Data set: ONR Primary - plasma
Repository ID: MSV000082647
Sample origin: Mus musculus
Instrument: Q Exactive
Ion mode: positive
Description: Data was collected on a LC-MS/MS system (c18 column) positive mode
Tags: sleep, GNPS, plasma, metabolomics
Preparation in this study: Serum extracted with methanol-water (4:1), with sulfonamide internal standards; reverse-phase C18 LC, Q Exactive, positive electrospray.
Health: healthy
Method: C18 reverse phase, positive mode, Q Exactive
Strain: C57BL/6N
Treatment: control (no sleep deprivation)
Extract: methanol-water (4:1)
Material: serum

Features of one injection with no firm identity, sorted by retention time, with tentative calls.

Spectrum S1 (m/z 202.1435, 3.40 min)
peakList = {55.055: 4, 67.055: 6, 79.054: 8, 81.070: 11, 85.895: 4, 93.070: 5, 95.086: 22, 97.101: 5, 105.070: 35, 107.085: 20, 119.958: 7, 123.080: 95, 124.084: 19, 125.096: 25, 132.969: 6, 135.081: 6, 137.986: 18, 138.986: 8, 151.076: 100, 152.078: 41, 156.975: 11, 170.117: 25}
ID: The ion is C10H20NO3+.
Peak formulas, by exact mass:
170.117 = C9H16NO2+ loss of CH4O
135.081 = C9H11O+ loss of CH9NO2
125.096 = C8H13O+ loss of C2H7NO2
123.080 = C8H11O+ loss of C2H9NO2
107.085 = C8H11+ loss of C2H9NO3
105.070 = C8H9+ loss of C2H11NO3
97.101 = C7H13+
95.086 = C7H11+
93.070 = C7H9+
81.070 = C6H9+
79.054 = C6H7+
67.055 = C5H7+
55.055 = C4H7+

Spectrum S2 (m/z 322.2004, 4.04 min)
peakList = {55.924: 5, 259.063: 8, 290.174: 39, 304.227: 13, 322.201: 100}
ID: Ion C18H28NO4+, likely [M+H]+ of C18H27NO4; structure open.
Possible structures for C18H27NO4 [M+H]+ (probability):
CCCC(=C1C(=O)CC(C)(C)C(C(=O)OC)C1=O)N1CCCC1 36%
other 64%
Peak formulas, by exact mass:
322.201 = C18H28NO4+ (precursor)
290.174 = C17H24NO3+ loss of CH4O

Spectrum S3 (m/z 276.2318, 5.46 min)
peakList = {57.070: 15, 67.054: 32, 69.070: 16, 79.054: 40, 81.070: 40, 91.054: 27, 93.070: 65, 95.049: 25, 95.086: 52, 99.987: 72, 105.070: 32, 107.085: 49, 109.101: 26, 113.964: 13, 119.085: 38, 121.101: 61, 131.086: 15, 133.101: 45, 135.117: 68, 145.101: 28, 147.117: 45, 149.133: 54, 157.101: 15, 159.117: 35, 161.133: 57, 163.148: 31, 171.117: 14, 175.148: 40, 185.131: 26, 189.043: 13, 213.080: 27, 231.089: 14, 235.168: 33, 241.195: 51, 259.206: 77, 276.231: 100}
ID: Best ion formula, uncertain: C18H30NO+.
Peak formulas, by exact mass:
276.231 = C18H30NO+ (precursor)
259.206 = C18H27O+ loss of NH3
241.195 = C18H25+ loss of H2O + NH3
175.148 = C13H19+
163.148 = C12H19+
161.133 = C12H17+
159.117 = C12H15+
149.133 = C11H17+
147.117 = C11H15+
145.101 = C11H13+
135.117 = C10H15+
133.101 = C10H13+
131.086 = C10H11+
121.101 = C9H13+
119.085 = C9H11+
109.101 = C8H13+
107.085 = C8H11+
105.070 = C8H9+
95.086 = C7H11+
95.049 = C6H7O+
93.070 = C7H9+
91.054 = C7H7+
81.070 = C6H9+
79.054 = C6H7+
69.070 = C5H9+
67.054 = C5H7+
57.070 = C4H9+
